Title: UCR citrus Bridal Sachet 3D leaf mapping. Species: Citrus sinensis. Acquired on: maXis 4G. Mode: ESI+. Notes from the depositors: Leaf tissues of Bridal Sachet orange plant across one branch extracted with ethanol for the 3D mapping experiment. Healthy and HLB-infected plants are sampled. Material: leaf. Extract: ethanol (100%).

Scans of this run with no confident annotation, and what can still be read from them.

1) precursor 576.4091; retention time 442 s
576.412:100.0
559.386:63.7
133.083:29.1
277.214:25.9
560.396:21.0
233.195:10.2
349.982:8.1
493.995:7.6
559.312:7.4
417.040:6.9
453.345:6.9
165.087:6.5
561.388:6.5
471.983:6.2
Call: The ion is C30H58NO9+. This scan alone may not settle the call.

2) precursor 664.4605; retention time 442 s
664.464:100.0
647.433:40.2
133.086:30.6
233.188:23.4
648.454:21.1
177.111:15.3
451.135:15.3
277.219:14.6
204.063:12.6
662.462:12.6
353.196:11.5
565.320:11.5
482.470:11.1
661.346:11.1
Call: Best ion formula, uncertain: C34H66NO11+. This scan alone may not settle the call. Confidence 0.71.
Assigned peaks: m/z 647.433 C34H63O11+ (loss of NH3); m/z 353.196 C19H29O6+; m/z 233.188 C16H25O+; m/z 204.063 C11H10NO3+; m/z 177.111 C8H17O4+; m/z 133.086 C6H13O3+

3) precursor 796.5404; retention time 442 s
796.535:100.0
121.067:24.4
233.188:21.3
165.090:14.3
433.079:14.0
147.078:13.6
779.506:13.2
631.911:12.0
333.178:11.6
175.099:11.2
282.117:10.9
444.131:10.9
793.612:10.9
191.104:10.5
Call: The ion is C40H78NO14+. This scan alone may not settle the call.

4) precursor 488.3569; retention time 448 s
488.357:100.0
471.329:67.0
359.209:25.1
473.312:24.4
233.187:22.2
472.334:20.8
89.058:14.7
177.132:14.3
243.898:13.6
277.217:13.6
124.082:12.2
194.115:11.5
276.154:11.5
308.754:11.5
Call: The ion is C26H50NO7+. This scan alone may not settle the call.

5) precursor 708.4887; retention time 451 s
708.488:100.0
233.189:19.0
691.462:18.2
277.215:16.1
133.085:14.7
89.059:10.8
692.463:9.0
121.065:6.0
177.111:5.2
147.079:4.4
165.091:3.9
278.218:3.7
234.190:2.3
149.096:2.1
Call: Tentatively Octoxynol-11, CC(C)(C)CC(C)(C)c1ccc(OCCOCCOCCOCCOCCOCCOCCOCCOCCOCCOCCO)cc1 (C36H66O12, [M+NH4]+). Confidence 0.52.
Assigned peaks: m/z 708.488 C36H70NO12+ precursor; m/z 691.462 C36H67O12+ (loss of NH3); m/z 277.215 C18H29O2+; m/z 233.189 C16H25O+; m/z 177.111 C8H17O4+; m/z 165.091 C10H13O2+; m/z 149.096 C10H13O+; m/z 147.079 C10H11O+; m/z 133.085 C6H13O3+; m/z 121.065 C8H9O+; m/z 89.059 C4H9O2+
Ranked candidates for C36H66O12 [M+NH4]+: Octoxynol-11, CC(C)(C)CC(C)(C)c1ccc(OCCOCCOCCOCCOCCOCCOCCOCCOCCOCCOCCO)cc1 0.52; CCCCCCCCc1ccc(OCCOCCOCCOCCOCCOCCOCCOCCOCCOCCOCCO)cc1 0.11; other 0.37

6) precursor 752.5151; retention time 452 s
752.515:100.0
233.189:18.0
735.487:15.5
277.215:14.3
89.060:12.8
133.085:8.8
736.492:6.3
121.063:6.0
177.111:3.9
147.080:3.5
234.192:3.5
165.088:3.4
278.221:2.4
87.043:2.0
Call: [M+NH4]+ of C38H70O13; a weak lead is CC(C)(C)CC(C)(C)c1ccc(OCCOCCOCCOCCOCCOCCOCCOCCOCCOCCOCCOCCO)cc1 or something close to it. Confidence 0.52.
Assigned peaks: m/z 752.515 C38H74NO13+ precursor; m/z 735.487 C38H71O13+ (loss of NH3); m/z 277.215 C18H29O2+; m/z 233.189 C16H25O+; m/z 177.111 C8H17O4+; m/z 147.080 C10H11O+; m/z 133.085 C6H13O3+; m/z 121.063 C8H9O+; m/z 89.060 C4H9O2+; m/z 87.043 C4H7O2+
Ranked candidates for C38H70O13 [M+NH4]+: CC(C)(C)CC(C)(C)c1ccc(OCCOCCOCCOCCOCCOCCOCCOCCOCCOCCOCCOCCO)cc1 0.29; CCCCCCCCc1ccc(OCCOCCOCCOCCOCCOCCOCCOCCOCCOCCOCCOCCO)cc1 0.12; other 0.59

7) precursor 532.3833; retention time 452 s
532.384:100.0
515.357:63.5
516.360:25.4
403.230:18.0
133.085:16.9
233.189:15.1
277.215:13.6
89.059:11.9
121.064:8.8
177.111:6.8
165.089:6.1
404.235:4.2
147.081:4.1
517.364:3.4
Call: [M+NH4]+ of C28H50O8, probably CC(C)(C)CC(C)(C)c1ccc(OCCOCCOCCOCCOCCOCCOCCO)cc1. Likely class: Benzene and substituted derivatives. Confidence 0.76.
Assigned peaks: m/z 532.384 C28H54NO8+ precursor; m/z 515.357 C28H51O8+ (loss of NH3); m/z 403.230 C20H35O8+ (piece *c1ccc(OCCOCCOCCOCCOCCOCCOCCO)cc1); m/z 277.215 C18H29O2+ (piece *CCOCCOc1ccc(C(C)(C)CC(C)(C)C)cc1); m/z 233.189 C16H25O+ (piece *CCOc1ccc(C(C)(C)CC(C)(C)C)cc1); m/z 165.089 C10H13O2+; m/z 147.081 C10H11O+; m/z 121.064 C8H9O+
Ranked candidates for C28H50O8 [M+NH4]+: CC(C)(C)CC(C)(C)c1ccc(OCCOCCOCCOCCOCCOCCOCCO)cc1 0.76; CCCCCC(C)(C)c1ccc(OCCOCCOCCOCCOCCOCCOCCO)cc1 0.04; other 0.20

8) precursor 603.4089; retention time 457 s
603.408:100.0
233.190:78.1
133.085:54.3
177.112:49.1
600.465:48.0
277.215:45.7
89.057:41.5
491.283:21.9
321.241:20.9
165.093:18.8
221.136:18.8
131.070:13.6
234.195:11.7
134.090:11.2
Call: Best ion formula, uncertain: C32H59O10+. Confidence 0.63.
Assigned peaks: m/z 603.408 C32H59O10+ precursor; m/z 491.283 C24H43O10+; m/z 321.241 C20H33O3+; m/z 277.215 C18H29O2+; m/z 233.190 C16H25O+; m/z 221.136 C10H21O5+; m/z 177.112 C8H17O4+; m/z 133.085 C6H13O3+; m/z 131.070 C6H11O3+
Ranked candidates for C32H58O10 [M+H]+: Igepal CA, CC(C)(C)CC(C)(C)c1ccc(OCCOCCOCCOCCOCCOCCOCCOCCOCCO)cc1 0.15; CCCCCCCCc1ccc(OCCOCCOCCOCCOCCOCCOCCOCCOCCO)cc1 0.08; CC(C)CCCCCc1ccc(OCCOCCOCCOCCOCCOCCOCCOCCOCCO)cc1 0.03; other 0.74

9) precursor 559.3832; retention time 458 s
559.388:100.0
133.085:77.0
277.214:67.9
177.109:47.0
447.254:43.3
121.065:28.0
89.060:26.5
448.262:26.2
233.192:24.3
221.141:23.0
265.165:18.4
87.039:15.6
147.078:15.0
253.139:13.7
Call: By mass alone: 89.060 C4H9O2+.

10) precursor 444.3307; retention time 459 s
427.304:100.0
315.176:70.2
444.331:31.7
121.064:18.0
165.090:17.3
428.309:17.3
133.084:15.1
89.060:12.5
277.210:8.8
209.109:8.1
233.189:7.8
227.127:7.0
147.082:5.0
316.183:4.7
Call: [M+NH4]+ of C24H42O6, probably CC(C)(C)CC(C)(C)c1ccc(OCCOCCOCCOCCOCCO)cc1. Likely class: Benzene and substituted derivatives. Confidence 0.73.
Assigned peaks: m/z 444.331 C24H46NO6+ precursor; m/z 427.304 C24H43O6+ (loss of NH3); m/z 315.176 C16H27O6+ (piece *c1ccc(OCCOCCOCCOCCOCCO)cc1); m/z 233.189 C16H25O+ (piece *CCOc1ccc(C(C)(C)CC(C)(C)C)cc1); m/z 227.127 C12H19O4+; m/z 165.090 C10H13O2+; m/z 121.064 C8H9O+
Ranked candidates for C24H42O6 [M+NH4]+: CC(C)(C)CC(C)(C)c1ccc(OCCOCCOCCOCCOCCO)cc1 0.73; CCCCCC(C)(C)c1ccc(OCCOCCOCCOCCOCCO)cc1 0.05; other 0.22

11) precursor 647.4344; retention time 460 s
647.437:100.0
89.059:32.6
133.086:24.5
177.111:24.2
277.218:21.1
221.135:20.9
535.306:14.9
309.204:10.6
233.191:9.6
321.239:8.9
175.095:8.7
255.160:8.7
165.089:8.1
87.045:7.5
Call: Best ion formula, uncertain: C34H63O11+. This scan alone may not settle the call. Confidence 0.88.
Assigned peaks: m/z 647.437 C34H63O11+ precursor; m/z 535.306 C26H47O11+; m/z 321.239 C20H33O3+; m/z 309.204 C18H29O4+; m/z 255.160 C14H23O4+; m/z 233.191 C16H25O+; m/z 177.111 C8H17O4+; m/z 175.095 C8H15O4+; m/z 165.089 C10H13O2+; m/z 133.086 C6H13O3+; m/z 89.059 C4H9O2+; m/z 87.045 C4H7O2+
Ranked candidates for C34H62O11 [M+H]+: Oxtoxynol-10, CC(C)(C)CC(C)(C)c1ccc(OCCOCCOCCOCCOCCOCCOCCOCCOCCOCCO)cc1 0.14; CC(C)(C)c1ccc(OCCOCCOCCOCCOCCOCCOCCOCCOCCOCCO)c(C(C)(C)C)c1 0.10; CCCCCCCCc1ccc(OCCOCCOCCOCCOCCOCCOCCOCCOCCOCCO)cc1 0.03; CC(C)CCCCCc1ccc(OCCOCCOCCOCCOCCOCCOCCOCCOCCOCCO)cc1 0.03; CCCCCCCCc1ccc(C(O)COCCOCCOCCOCCOCCOCCOCCOCCOCCO)cc1 0.03; other 0.67

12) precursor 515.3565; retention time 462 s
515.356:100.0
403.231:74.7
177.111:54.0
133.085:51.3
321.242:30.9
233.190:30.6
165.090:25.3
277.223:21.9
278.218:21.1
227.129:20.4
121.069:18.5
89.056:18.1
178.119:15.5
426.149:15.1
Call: Best ion formula, uncertain: C28H51O8+. This scan alone may not settle the call. Confidence 0.88.
Assigned peaks: m/z 515.356 C28H51O8+ precursor; m/z 403.231 C20H35O8+; m/z 321.242 C20H33O3+; m/z 233.190 C16H25O+; m/z 165.090 C10H13O2+
Ranked candidates for C28H50O8 [M+H]+: CCCCCCCCc1ccc(OCCOCCOCCOCCOCCOCCOCCO)cc1 0.16; CC(C)(C)CC(C)(C)c1ccc(OCCOCCOCCOCCOCCOCCOCCO)cc1 0.15; CCCCCC(C)(C)c1ccc(OCCOCCOCCOCCOCCOCCOCCO)cc1 0.07; CCCCCCCCc1ccc(C(O)COCCOCCOCCOCCOCCOCCO)cc1 0.04; CCCCCCCCc1ccccc1OCCOCCOCCOCCOCCOCCOCCO 0.03; other 0.55

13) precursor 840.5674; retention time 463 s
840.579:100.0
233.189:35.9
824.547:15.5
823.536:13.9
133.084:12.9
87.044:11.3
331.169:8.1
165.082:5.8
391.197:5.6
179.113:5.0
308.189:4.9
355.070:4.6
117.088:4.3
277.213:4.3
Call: Likely formula C42H78O15 ([M+NH4]+, ion C42H82NO15+). This scan alone may not settle the call. Confidence 0.87.
Assigned peaks: m/z 823.536 C42H79O15+ (loss of NH3); m/z 391.197 C18H31O9+; m/z 355.070 C8H19O15+; m/z 331.169 C23H23O2+; m/z 277.213 C18H29O2+; m/z 233.189 C16H25O+; m/z 133.084 C6H13O3+; m/z 87.044 C4H7O2+
Ranked candidates for C42H78O15 [M+NH4]+: Triton X-100.14, CC(C)(C)CC(C)(C)c1ccc(OCCOCCOCCOCCOCCOCCOCCOCCOCCOCCOCCOCCOCCOCCO)cc1 0.30; CCCCCCCCc1ccc(OCCOCCOCCOCCOCCOCCOCCOCCOCCOCCOCCOCCOCCOCCO)cc1 0.09; other 0.61

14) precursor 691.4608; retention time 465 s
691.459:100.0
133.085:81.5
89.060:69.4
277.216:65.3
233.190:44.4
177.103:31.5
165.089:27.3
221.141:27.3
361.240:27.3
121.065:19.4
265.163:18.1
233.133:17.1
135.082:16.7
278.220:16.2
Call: Best ion formula, uncertain: C36H67O12+. Confidence 0.81.
Assigned peaks: m/z 691.459 C36H67O12+ precursor; m/z 277.216 C18H29O2+; m/z 265.163 C12H25O6+; m/z 233.190 C16H25O+; m/z 233.133 C18H17+; m/z 133.085 C6H13O3+; m/z 121.065 C8H9O+; m/z 89.060 C4H9O2+
Ranked candidates for C36H66O12 [M+H]+: Octoxynol-11, CC(C)(C)CC(C)(C)c1ccc(OCCOCCOCCOCCOCCOCCOCCOCCOCCOCCOCCO)cc1 0.20; CCCCCCCCc1ccc(OCCOCCOCCOCCOCCOCCOCCOCCOCCOCCOCCO)cc1 0.17; other 0.63

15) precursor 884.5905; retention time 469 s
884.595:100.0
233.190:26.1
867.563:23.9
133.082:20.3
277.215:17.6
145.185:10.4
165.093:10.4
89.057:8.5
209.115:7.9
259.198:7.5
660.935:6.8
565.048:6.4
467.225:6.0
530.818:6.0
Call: Neutral losses: NH3 to 867.563.

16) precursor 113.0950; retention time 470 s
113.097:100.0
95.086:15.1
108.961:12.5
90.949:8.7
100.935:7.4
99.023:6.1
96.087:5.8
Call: Best ion formula, uncertain: C7H13O+. This scan alone may not settle the call.

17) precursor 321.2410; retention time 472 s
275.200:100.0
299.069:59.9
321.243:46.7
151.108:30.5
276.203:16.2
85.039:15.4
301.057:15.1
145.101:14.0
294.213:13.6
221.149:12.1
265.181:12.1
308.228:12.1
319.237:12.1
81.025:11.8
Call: Best ion formula, uncertain: C20H33O3+.

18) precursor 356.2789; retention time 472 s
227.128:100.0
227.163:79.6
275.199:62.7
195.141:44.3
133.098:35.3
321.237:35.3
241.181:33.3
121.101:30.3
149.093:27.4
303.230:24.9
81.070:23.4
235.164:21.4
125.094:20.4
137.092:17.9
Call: Best ion formula, uncertain: C20H38NO4+.

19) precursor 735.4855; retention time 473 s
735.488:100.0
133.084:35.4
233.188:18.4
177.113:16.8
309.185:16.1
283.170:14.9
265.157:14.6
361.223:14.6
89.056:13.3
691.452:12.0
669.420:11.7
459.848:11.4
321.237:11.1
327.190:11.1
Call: Best ion formula, uncertain: C38H71O13+. This scan alone may not settle the call.

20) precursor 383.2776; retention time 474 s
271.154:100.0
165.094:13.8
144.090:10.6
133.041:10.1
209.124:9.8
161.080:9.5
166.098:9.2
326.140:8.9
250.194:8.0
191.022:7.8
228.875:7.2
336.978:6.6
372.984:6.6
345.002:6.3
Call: Likely formula C22H38O5 ([M+H]+, ion C22H39O5+). This scan alone may not settle the call. Confidence 0.80.
Assigned peaks: m/z 271.154 C14H23O5+; m/z 161.080 C7H13O4+

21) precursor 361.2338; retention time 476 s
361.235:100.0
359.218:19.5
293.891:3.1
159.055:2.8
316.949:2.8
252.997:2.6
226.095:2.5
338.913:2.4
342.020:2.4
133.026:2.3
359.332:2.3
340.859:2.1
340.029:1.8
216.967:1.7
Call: Best ion formula, uncertain: C20H34NaO4+. This scan alone may not settle the call.

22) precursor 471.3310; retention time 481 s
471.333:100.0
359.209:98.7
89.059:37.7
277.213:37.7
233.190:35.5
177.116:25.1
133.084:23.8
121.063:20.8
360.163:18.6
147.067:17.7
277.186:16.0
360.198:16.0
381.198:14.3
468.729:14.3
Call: Best ion formula, uncertain: C26H47O7+.

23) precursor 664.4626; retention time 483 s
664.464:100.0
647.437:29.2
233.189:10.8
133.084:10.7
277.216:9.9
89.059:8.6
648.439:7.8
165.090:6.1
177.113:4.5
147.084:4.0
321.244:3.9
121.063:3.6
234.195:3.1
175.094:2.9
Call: Tentatively Oxtoxynol-10, CC(C)(C)CC(C)(C)c1ccc(OCCOCCOCCOCCOCCOCCOCCOCCOCCOCCO)cc1 (C34H62O11, [M+NH4]+). Likely class: Benzene and substituted derivatives. Confidence 0.58.
Assigned peaks: m/z 664.464 C34H66NO11+ precursor; m/z 647.437 C34H63O11+ (loss of NH3); m/z 277.216 C18H29O2+; m/z 233.189 C16H25O+; m/z 177.113 C8H17O4+; m/z 165.090 C10H13O2+; m/z 133.084 C6H13O3+; m/z 121.063 C8H9O+; m/z 89.059 C4H9O2+
Ranked candidates for C34H62O11 [M+NH4]+: Oxtoxynol-10, CC(C)(C)CC(C)(C)c1ccc(OCCOCCOCCOCCOCCOCCOCCOCCOCCOCCO)cc1 0.58; CCCCCCCCc1ccc(OCCOCCOCCOCCOCCOCCOCCOCCOCCOCCO)cc1 0.10; CCCCCC(C)(C)c1ccc(OCCOCCOCCOCCOCCOCCOCCOCCOCCOCCO)cc1 0.04; other 0.28

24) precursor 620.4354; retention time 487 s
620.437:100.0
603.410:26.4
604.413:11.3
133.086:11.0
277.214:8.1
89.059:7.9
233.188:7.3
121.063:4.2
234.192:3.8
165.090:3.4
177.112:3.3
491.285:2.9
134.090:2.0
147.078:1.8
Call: Tentatively Igepal CA, CC(C)(C)CC(C)(C)c1ccc(OCCOCCOCCOCCOCCOCCOCCOCCOCCO)cc1 (C32H58O10, [M+NH4]+). Likely class: Benzene and substituted derivatives. Confidence 0.58.
Assigned peaks: m/z 620.437 C32H62NO10+ precursor; m/z 603.410 C32H59O10+ (loss of NH3); m/z 491.285 C24H43O10+; m/z 277.214 C18H29O2+; m/z 233.188 C16H25O+; m/z 177.112 C8H17O4+; m/z 165.090 C10H13O2+; m/z 133.086 C6H13O3+; m/z 121.063 C8H9O+; m/z 89.059 C4H9O2+
Ranked candidates for C32H58O10 [M+NH4]+: Igepal CA, CC(C)(C)CC(C)(C)c1ccc(OCCOCCOCCOCCOCCOCCOCCOCCOCCO)cc1 0.58; CCCCCCCCc1ccc(OCCOCCOCCOCCOCCOCCOCCOCCOCCO)cc1 0.13; other 0.29

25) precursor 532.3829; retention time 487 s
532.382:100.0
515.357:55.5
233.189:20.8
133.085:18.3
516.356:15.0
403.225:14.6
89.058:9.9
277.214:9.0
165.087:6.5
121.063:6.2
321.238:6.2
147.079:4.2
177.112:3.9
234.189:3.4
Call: [M+NH4]+ of C28H50O8, probably CC(C)(C)CC(C)(C)c1ccc(OCCOCCOCCOCCOCCOCCOCCO)cc1. Likely class: Benzene and substituted derivatives. Confidence 0.75.
Assigned peaks: m/z 532.382 C28H54NO8+ precursor; m/z 515.357 C28H51O8+ (loss of NH3); m/z 277.214 C18H29O2+ (piece *CCOCCOc1ccc(C(C)(C)CC(C)(C)C)cc1); m/z 233.189 C16H25O+ (piece *CCOc1ccc(C(C)(C)CC(C)(C)C)cc1); m/z 147.079 C10H11O+; m/z 121.063 C8H9O+
Ranked candidates for C28H50O8 [M+NH4]+: CC(C)(C)CC(C)(C)c1ccc(OCCOCCOCCOCCOCCOCCOCCO)cc1 0.75; CCCCCC(C)(C)c1ccc(OCCOCCOCCOCCOCCOCCOCCO)cc1 0.04; other 0.21

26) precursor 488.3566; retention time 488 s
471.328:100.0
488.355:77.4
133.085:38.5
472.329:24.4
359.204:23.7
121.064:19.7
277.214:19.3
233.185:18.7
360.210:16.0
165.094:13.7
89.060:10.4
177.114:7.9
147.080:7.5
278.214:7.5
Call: [M+NH4]+ of C26H46O7, probably CC(C)(C)CC(C)(C)c1ccc(OCCOCCOCCOCCOCCOCCO)cc1. Likely class: Benzene and substituted derivatives. Confidence 0.75.
Assigned peaks: m/z 488.355 C26H50NO7+ precursor; m/z 471.328 C26H47O7+ (loss of NH3); m/z 359.204 C18H31O7+ (piece *c1ccc(OCCOCCOCCOCCOCCOCCO)cc1); m/z 147.080 C10H11O+; m/z 121.064 C8H9O+
Ranked candidates for C26H46O7 [M+NH4]+: CC(C)(C)CC(C)(C)c1ccc(OCCOCCOCCOCCOCCOCCO)cc1 0.75; other 0.25

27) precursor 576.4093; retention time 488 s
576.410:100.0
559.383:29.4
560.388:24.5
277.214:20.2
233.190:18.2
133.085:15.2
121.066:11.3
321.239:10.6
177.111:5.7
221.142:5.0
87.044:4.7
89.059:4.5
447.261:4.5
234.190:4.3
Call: [M+NH4]+ of C30H54O9, probably Anapoe-X-114, CC(C)(C)CC(C)(C)c1ccc(OCCOCCOCCOCCOCCOCCOCCOCCO)cc1. Likely class: Benzene and substituted derivatives. Confidence 0.71.
Assigned peaks: m/z 576.410 C30H58NO9+ precursor; m/z 559.383 C30H55O9+ (loss of NH3); m/z 447.261 C22H39O9+ (piece *c1ccc(OCCOCCOCCOCCOCCOCCOCCOCCO)cc1); m/z 277.214 C18H29O2+ (piece *CCOCCOc1ccc(C(C)(C)CC(C)(C)C)cc1); m/z 233.190 C16H25O+ (piece *CCOc1ccc(C(C)(C)CC(C)(C)C)cc1); m/z 177.111 C8H17O4+ (piece *CCOCCOCCOCCO); m/z 133.085 C6H13O3+ (piece *CCOCCOCCO); m/z 121.066 C8H9O+; m/z 89.059 C4H9O2+ (piece *CCOCCO); m/z 87.044 C4H7O2+
Ranked candidates for C30H54O9 [M+NH4]+: Anapoe-X-114, CC(C)(C)CC(C)(C)c1ccc(OCCOCCOCCOCCOCCOCCOCCOCCO)cc1 0.71; CCCCCCCCc1ccc(OCCOCCOCCOCCOCCOCCOCCOCCO)cc1 0.04; other 0.25

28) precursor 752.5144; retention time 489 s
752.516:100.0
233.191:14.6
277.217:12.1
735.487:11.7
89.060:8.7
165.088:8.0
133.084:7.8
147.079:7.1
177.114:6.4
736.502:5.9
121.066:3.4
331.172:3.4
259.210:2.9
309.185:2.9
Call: Best ion formula, uncertain: C38H74NO13+. Confidence 0.79.
Assigned peaks: m/z 752.516 C38H74NO13+ precursor; m/z 735.487 C38H71O13+ (loss of NH3); m/z 331.172 C16H27O7+; m/z 309.185 C21H25O2+; m/z 277.217 C18H29O2+; m/z 233.191 C16H25O+; m/z 147.079 C10H11O+; m/z 89.060 C4H9O2+
Ranked candidates for C38H70O13 [M+NH4]+: CCCCCCCCc1ccc(OCCOCCOCCOCCOCCOCCOCCOCCOCCOCCOCCOCCO)cc1 0.10; CC(C)(C)CC(C)(C)c1ccc(OCCOCCOCCOCCOCCOCCOCCOCCOCCOCCOCCOCCO)cc1 0.03; other 0.87

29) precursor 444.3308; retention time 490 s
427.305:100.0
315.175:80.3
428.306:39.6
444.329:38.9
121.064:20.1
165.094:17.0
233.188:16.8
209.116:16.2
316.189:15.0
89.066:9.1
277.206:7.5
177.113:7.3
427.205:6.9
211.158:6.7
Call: [M+NH4]+ of C24H42O6, probably CC(C)(C)CC(C)(C)c1ccc(OCCOCCOCCOCCOCCO)cc1. Likely class: Benzene and substituted derivatives. This scan alone may not settle the call. Confidence 0.72.
Assigned peaks: m/z 444.329 C24H46NO6+ precursor; m/z 427.305 C24H43O6+ (loss of NH3); m/z 233.188 C16H25O+ (piece *CCOc1ccc(C(C)(C)CC(C)(C)C)cc1); m/z 209.116 C12H17O3+; m/z 121.064 C8H9O+
Ranked candidates for C24H42O6 [M+NH4]+: CC(C)(C)CC(C)(C)c1ccc(OCCOCCOCCOCCOCCO)cc1 0.72; other 0.28
